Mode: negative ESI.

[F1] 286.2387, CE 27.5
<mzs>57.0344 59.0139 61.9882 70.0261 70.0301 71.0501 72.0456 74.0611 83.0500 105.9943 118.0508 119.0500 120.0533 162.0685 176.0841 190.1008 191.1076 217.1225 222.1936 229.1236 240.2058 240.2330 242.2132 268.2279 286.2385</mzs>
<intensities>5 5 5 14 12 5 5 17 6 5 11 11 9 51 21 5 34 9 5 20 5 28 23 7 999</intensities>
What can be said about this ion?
Best ion formula, uncertain: C16H32NO3-.

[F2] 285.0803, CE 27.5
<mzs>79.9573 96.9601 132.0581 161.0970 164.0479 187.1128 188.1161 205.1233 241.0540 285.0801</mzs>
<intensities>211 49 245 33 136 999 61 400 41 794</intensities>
<ann>"" "HO4S- (loss of C13H16O)" "C9H8O-•" "" "C9H8O3-•" "C13H15O- (loss of H2O4S)" "" "C13H17O2- (loss of SO3)" "C11H13O4S- (loss of C2H4O)" "C13H17O5S- precursor"</ann>
What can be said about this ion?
Best ion formula, uncertain: C13H17O5S-. (p = 0.80).

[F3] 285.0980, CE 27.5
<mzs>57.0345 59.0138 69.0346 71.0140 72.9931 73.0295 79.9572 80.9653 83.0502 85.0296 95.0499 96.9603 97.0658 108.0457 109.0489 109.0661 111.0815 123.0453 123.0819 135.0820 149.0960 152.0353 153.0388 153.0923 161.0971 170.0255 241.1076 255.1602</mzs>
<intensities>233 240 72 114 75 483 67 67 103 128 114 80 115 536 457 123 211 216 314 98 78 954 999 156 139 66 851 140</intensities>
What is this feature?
C13H17O7-; most likely C13H18O7 as [M-H]-. No structure assigned.

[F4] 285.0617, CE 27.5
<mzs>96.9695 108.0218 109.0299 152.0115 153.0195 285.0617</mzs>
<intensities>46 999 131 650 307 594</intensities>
<ann>"" "C6H4O2-•" "C6H5O2- (loss of C6H8O6)" "C7H4O4-•" "C7H5O4- (loss of C5H8O4)" "C12H13O8- precursor"</ann>
Identity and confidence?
Tentatively O=C(O)c1cc(OC2OCC(O)C(O)C2O)ccc1O or a related isomer (C12H14O8, [M-H]-). Class: Organooxygen compounds. (p = 0.53).
Candidates for C12H14O8 [M-H]-, with the chance of each: O=C(O)c1cc(OC2OCC(O)C(O)C2O)ccc1O, p=41% | 2,3-dihydroxybenzoic acid, O=C(O)c1cccc(OC2OCC(O)C(O)C2O)c1O, p=4% | other, p=55%

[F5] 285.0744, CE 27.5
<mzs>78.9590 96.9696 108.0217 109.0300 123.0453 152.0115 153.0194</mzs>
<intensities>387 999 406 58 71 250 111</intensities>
<ann>"O3P-" "H2O4P- (loss of C9H16O4)" "C6H4O2-•" "C6H5O2- (loss of C3H13O6P)" "C7H7O2- (loss of C2H11O6P)" "C7H4O4-•" "C7H5O4- (loss of C2H13O4P)"</ann>
What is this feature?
C9H18O8P-; most likely C9H19O8P as [M-H]-. No structure assigned. (p = 0.82).
Candidates for C9H19O8P [M-H]-, with the chance of each: CCCC1OC(COP(=O)(O)O)C(O)C(O)C1O, p=8% | CCCCC(=O)C(O)C(O)C(O)COP(=O)(O)O (in silico), p=6% | CC(C)CC(=O)C(O)C(O)C(O)COP(=O)(O)O (in silico), p=3% | other, p=83%

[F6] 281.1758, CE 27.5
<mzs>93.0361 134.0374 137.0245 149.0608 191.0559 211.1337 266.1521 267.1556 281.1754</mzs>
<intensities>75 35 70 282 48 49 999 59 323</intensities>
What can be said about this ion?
C16H25O4-; most likely C16H26O4 as [M-H]-. No structure assigned.

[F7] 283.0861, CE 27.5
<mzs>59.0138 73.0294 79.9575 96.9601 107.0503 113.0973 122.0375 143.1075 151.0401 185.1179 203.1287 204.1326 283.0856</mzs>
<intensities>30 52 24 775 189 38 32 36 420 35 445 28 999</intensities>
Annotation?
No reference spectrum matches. Formula: undetermined. Neutral losses: SO3 to 203.1287. By mass alone: 151.0401 C8H7O3-, 107.0503 C7H7O-, 73.0294 C3H5O2-.

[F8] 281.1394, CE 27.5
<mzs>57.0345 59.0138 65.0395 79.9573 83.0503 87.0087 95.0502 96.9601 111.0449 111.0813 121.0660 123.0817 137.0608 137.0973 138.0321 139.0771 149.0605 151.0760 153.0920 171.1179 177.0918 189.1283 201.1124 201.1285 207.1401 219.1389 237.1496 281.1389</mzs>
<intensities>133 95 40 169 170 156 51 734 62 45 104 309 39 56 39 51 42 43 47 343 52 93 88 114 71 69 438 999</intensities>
<ann>"C3H5O-" "C2H3O2-" "C5H5-" "" "C5H7O- (loss of C10H14O4)" "C3H3O3- (loss of C12H18O2)" "C6H7O- (loss of C9H14O4)" "" "C6H7O2- (loss of C9H14O3)" "C7H11O- (loss of C8H10O4)" "C8H9O- (loss of C7H12O4)" "C8H11O- (loss of C7H10O4)" "C8H9O2- (loss of C7H12O3)" "C9H13O- (loss of C6H8O4)" "" "C8H11O2- (loss of C7H10O3)" "C9H9O2- (loss of C6H12O3)" "C9H11O2- (loss of C6H10O3)" "C9H13O2- (loss of C6H8O3)" "C13H15- (loss of C2H6O5)" "C11H13O2- (loss of C4H8O3)" "C13H17O- (loss of C2H4O4)" "" "C14H17O- (loss of CH4O4)" "C13H19O2- (loss of C2H2O3)" "C14H19O2- (loss of CH2O3)" "C14H21O3- (loss of CO2)" "C15H21O5- precursor"</ann>
Which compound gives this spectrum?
C15H21O5-; most likely C15H22O5 as [M-H]-. No structure assigned. Class: Prenol lipids. (p = 0.94).
Candidates for C15H22O5 [M-H]-, with the chance of each: CC(C=CC1(O)C2(C)COC1(C)CC(O)C2)=CC(=O)O, p=43% | CC(C=CC1CC2(CO2)CC(CC(=O)O)O1)=CCCO, p=9% | other, p=48%

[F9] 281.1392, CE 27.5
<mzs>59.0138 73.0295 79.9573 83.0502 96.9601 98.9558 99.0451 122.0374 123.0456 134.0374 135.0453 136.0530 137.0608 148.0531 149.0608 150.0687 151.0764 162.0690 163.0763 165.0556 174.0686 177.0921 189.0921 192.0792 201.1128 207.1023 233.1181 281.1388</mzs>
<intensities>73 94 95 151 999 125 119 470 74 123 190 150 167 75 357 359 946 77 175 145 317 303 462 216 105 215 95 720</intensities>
<ann>"C2H3O2-" "C3H5O2-" "" "C5H7O- (loss of C10H14O4)" "" "" "C5H7O2- (loss of C10H14O3)" "C7H6O2-•" "C7H7O2- (loss of C8H14O3)" "C8H6O2-•" "C8H7O2- (loss of C7H14O3)" "C8H8O2-•" "C8H9O2- (loss of C7H12O3)" "" "C9H9O2- (loss of C6H12O3)" "C9H10O2-•" "C9H11O2- (loss of C6H10O3)" "" "C10H11O2- (loss of C5H10O3)" "C9H9O3- (loss of C6H12O2)" "C11H10O2-•" "C11H13O2- (loss of C4H8O3)" "C12H13O2- (loss of C3H8O3)" "C11H12O3-•" "" "C12H15O3- (loss of C3H6O2)" "C14H17O3- (loss of CH4O2)" "C15H21O5- precursor"</ann>
Identity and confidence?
Best ion formula, uncertain: C15H21O5-. (p = 0.85).

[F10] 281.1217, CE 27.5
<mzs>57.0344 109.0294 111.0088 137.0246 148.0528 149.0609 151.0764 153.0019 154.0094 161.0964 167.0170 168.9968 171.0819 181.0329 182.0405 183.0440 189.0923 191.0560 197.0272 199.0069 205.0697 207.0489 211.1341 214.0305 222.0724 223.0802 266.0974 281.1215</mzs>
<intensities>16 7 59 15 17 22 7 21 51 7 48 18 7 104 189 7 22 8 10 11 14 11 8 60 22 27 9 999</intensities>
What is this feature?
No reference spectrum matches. Formula: undetermined. By mass alone: 111.0088 C5H3O3-, 57.0344 C3H5O-.

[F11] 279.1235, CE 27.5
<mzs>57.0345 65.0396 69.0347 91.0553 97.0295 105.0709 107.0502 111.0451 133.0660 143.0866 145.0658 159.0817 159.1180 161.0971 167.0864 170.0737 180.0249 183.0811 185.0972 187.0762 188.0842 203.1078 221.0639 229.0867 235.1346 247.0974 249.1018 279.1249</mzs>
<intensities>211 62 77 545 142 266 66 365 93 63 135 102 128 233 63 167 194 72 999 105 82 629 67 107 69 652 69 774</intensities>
<ann>"C3H5O-" "C5H5-" "C4H5O-" "C7H7- (loss of C8H12O5)" "C5H5O2- (loss of C10H14O3)" "C8H9- (loss of C7H10O5)" "C7H7O- (loss of C8H12O4)" "C6H7O2- (loss of C9H12O3)" "C9H9O- (loss of C6H10O4)" "C11H11- (loss of C4H8O5)" "C10H9O- (loss of C5H10O4)" "C11H11O- (loss of C4H8O4)" "C12H15- (loss of C3H4O5)" "C11H13O- (loss of C4H6O4)" "C13H11- (loss of C2H8O5)" "C12H10O-•" "" "C13H11O- (loss of C2H8O4)" "C13H13O- (loss of C2H6O4)" "C12H11O2- (loss of C3H8O3)" "" "C13H15O2- (loss of C2H4O3)" "" "C14H13O3- (loss of CH6O2)" "C14H19O3- (loss of CO2)" "C14H15O4- (loss of CH4O)" "" "C15H19O5- precursor"</ann>
Annotation?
Best ion formula, uncertain: C15H19O5-. (p = 0.81).

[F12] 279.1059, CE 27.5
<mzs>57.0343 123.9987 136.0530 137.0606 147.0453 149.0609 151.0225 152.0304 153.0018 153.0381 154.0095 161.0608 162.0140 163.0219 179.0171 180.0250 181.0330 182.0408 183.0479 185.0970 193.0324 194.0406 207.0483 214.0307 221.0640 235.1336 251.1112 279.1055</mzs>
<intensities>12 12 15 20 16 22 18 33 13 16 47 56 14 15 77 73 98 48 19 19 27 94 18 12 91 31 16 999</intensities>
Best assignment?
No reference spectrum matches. Formula: undetermined. Neutral losses: CO to 251.1112. By mass alone: 57.0343 C3H5O-.

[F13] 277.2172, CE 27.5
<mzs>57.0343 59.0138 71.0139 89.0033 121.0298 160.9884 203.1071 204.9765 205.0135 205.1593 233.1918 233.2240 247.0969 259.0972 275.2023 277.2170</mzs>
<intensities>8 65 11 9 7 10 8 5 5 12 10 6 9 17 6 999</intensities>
<ann>"C3H5O-" "C2H3O2-" "C3H3O2-" "" "C7H5O2- (loss of C11H24)" "" "" "" "" "" "C16H25O- (loss of C2H4O)" "" "" "" "" "C18H29O2- precursor"</ann>
Which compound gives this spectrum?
C18H29O2-; most likely C18H30O2 as [M-H]-. No structure assigned. Class: Fatty Acyls. (p = 0.95).

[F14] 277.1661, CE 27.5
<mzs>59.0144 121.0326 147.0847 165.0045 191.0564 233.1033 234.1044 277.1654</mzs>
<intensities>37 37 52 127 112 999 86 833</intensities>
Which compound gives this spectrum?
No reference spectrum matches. Ranked ion formulas (unconfirmed): C13H25O6- 0.91. If right, neutral C13H26O6, [M-H]-. If C13H25O6-: peaks explained: 233.1033 C10H17O6-, 191.0564 C7H11O6-.

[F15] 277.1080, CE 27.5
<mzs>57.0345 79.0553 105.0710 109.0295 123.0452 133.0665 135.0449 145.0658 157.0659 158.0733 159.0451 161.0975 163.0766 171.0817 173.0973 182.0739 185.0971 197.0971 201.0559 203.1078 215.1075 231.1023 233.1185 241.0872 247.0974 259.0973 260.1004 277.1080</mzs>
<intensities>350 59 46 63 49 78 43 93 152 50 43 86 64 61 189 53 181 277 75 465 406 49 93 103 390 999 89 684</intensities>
<ann>"C3H5O-" "C6H7- (loss of C9H10O5)" "C8H9- (loss of C7H8O5)" "C6H5O2- (loss of C9H12O3)" "C7H7O2- (loss of C8H10O3)" "C9H9O- (loss of C6H8O4)" "C8H7O2- (loss of C7H10O3)" "C10H9O- (loss of C5H8O4)" "C11H9O- (loss of C4H8O4)" "" "C10H7O2- (loss of C5H10O3)" "C11H13O- (loss of C4H4O4)" "C10H11O2- (loss of C5H6O3)" "C12H11O- (loss of C3H6O4)" "C12H13O- (loss of C3H4O4)" "" "C13H13O- (loss of C2H4O4)" "C14H13O- (loss of CH4O4)" "C12H9O3- (loss of C3H8O2)" "C13H15O2- (loss of C2H2O3)" "C14H15O2- (loss of CH2O3)" "" "C14H17O3- (loss of CO2)" "C15H13O3- (loss of 2 H2O)" "C14H15O4- (loss of CH2O)" "" "" "C15H17O5- precursor"</ann>
Identity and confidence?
The ion is C15H17O5-. (p = 1.00).

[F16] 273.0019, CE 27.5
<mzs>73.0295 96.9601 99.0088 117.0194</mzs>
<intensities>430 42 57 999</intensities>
<ann>"C3H5O2- (loss of C3H5O8P)" "" "C4H3O3- (loss of C2H7O7P)" "C4H5O4- (loss of C2H5O6P)"</ann>
What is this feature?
Best ion formula, uncertain: C6H10O10P-. The call may need more than this one scan. (p = 0.61).
Candidates for C6H11O10P [M-H]-, with the chance of each: 2,3,4-trihydroxy-6-oxo-5-phosphonooxyhexanoic acid, O=CC(OP(=O)(O)O)C(O)C(O)C(O)C(=O)O, p=5% | glucuronic acid 1-phosphate, O=C(O)C1OC(OP(=O)(O)O)C(O)C(O)C1O, p=4% | 3,4,5-trihydroxy-6-oxo-2-phosphonooxyhexanoic acid, O=CC(O)C(O)C(O)C(OP(=O)(O)O)C(=O)O, p=3% | 4,5,6-trihydroxy-3-phosphonooxyoxane-2-carboxylic acid, O=C(O)C1OC(O)C(O)C(O)C1OP(=O)(O)O, p=3% | 6-phospho-2-dehydro-gluconate, O=C(O)C(=O)C(O)C(O)C(O)COP(=O)(O)O, p=3% | other, p=82%

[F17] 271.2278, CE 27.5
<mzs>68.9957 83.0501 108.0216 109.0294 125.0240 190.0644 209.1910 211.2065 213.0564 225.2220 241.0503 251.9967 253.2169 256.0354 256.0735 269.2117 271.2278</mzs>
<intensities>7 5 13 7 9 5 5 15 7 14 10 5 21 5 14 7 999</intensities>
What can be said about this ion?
Best ion formula, uncertain: C16H31O3-. The call may need more than this one scan.

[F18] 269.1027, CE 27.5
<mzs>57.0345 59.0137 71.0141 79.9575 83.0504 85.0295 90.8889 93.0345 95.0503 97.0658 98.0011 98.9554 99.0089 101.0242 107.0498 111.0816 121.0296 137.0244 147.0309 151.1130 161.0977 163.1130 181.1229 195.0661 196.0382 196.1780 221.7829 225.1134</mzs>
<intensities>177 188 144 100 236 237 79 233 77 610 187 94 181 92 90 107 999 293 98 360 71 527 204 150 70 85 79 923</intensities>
<ann>"C3H5O-" "C2H3O2-" "C3H3O2- (loss of C10H14O4)" "" "C5H7O- (loss of C8H10O5)" "C4H5O2- (loss of C9H12O4)" "" "C6H5O- (loss of C7H12O5)" "C6H7O- (loss of C7H10O5)" "C6H9O- (loss of C7H8O5)" "C4H2O3-•" "" "C4H3O3- (loss of C9H14O3)" "C4H5O3- (loss of C9H12O3)" "C7H7O- (loss of C6H10O5)" "C7H11O- (loss of C6H6O5)" "C7H5O2- (loss of C6H12O4)" "C7H5O3- (loss of C6H12O3)" "C5H7O5- (loss of C8H10O)" "C10H15O- (loss of C3H2O5)" "C11H13O- (loss of C2H4O5)" "C11H15O- (loss of C2H2O5)" "" "C10H11O4- (loss of C3H6O2)" "" "" "" "C12H17O4- (loss of CO2)"</ann>
What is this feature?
Best ion formula, uncertain: C13H17O6-. (p = 0.74).

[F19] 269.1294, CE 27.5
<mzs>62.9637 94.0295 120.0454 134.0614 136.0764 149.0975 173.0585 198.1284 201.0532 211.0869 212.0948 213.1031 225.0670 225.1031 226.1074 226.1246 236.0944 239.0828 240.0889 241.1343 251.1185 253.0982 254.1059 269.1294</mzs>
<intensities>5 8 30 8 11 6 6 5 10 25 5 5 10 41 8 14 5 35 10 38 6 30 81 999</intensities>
<ann>"" "C5H4NO- (loss of C11H13NO)" "C7H6NO- (loss of C9H11NO)" "C8H8NO- (loss of C8H9NO)" "C8H10NO- (loss of C8H7NO)" "C10H13O- (loss of C6H4N2O)" "" "C14H16N- (loss of C2HNO2)" "" "" "" "C13H13N2O- (loss of C3H4O)" "C13H9N2O2- (loss of C3H8)" "C14H13N2O- (loss of C2H4O)" "" "C15H16NO- (loss of HNCO)" "" "C14H11N2O2- (loss of C2H6)" "" "" "" "C15H13N2O2- (loss of CH4)" "" "C16H17N2O2- precursor"</ann>
Identity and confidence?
C16H17N2O2-; most likely C16H18N2O2 as [M-H]-. No structure assigned. (p = 0.97).

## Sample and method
Source given for the study: Helianthus annuus
MS platform: Q Exactive
Title: Reference metabolome of Helianthus annuus, several tissues, redundant spectra removed
